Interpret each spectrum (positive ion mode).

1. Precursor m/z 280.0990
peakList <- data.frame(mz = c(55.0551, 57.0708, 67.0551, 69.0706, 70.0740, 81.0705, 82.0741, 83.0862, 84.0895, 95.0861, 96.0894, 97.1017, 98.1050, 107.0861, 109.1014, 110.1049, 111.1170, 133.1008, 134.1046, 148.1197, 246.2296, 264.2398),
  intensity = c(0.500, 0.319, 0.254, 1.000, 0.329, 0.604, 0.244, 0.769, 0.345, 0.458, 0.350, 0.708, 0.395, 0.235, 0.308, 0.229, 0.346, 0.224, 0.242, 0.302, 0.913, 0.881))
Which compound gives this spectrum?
Low-mass fragments fit 111.1170 C8H15+, 109.1014 C8H13+, 107.0861 C8H11+, 97.1017 C7H13+, 95.0861 C7H11+, 83.0862 C6H11+, 81.0705 C6H9+. tR 2039 s.

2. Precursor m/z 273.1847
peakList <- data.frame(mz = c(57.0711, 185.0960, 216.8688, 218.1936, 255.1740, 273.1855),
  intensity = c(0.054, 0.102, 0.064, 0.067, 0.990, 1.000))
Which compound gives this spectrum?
C18H25O2+; most likely C18H24O2 as [M+H]+. No structure assigned. tR 2081 s.

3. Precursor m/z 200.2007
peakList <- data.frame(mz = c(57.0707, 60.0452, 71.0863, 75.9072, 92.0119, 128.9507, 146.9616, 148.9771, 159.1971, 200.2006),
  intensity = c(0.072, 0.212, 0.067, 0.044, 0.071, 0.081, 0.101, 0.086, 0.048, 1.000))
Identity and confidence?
C12H26NO+; most likely C12H25NO as [M+H]+. No structure assigned. tR 2103 s.

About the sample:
Acquired on: Q Exactive
Method: iterative inclusion list acquisition
Material: sewage sludge
Project: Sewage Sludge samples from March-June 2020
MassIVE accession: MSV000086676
